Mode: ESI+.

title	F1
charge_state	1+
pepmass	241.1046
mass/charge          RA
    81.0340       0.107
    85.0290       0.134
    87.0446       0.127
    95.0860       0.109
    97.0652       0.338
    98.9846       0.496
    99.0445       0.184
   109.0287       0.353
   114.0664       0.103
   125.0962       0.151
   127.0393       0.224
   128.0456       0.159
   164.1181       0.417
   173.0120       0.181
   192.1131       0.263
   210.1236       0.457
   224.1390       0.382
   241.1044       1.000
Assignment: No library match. No formula scored well. By mass alone: 164.1181 C9H14N3+, 125.0962 C8H13O+, 114.0664 C4H8N3O+, 99.0445 C5H7O2+, 97.0652 C6H9O+, 95.0860 C7H11+, 87.0446 C4H7O2+, 85.0290 C4H5O2+. Eluted at 0.5 min.

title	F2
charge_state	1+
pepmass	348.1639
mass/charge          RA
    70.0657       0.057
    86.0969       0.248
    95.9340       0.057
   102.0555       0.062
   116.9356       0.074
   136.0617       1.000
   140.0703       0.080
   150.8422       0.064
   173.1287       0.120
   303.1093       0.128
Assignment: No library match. No formula scored well. By mass alone: 173.1287 C8H17N2O2+, 136.0617 C5H6N5+, 102.0555 C4H8NO2+, 86.0969 C5H12N+, 70.0657 C4H8N+. Eluted at 0.5 min.

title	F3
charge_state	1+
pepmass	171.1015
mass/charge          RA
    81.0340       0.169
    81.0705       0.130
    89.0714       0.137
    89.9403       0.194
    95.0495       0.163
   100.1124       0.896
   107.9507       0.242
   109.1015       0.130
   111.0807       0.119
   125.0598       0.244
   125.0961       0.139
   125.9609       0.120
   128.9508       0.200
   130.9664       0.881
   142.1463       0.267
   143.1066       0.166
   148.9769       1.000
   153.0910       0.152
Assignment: C9H15O3+; most likely C9H14O3 as [M+H]+. No structure assigned. Some main peaks are unassigned, so the spectrum may be mixed. Eluted at 0.5 min.

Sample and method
Source: Homo sapiens
Instrument: Q Exactive
Study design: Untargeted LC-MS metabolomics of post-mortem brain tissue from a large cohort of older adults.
Material: brain tissue
Title: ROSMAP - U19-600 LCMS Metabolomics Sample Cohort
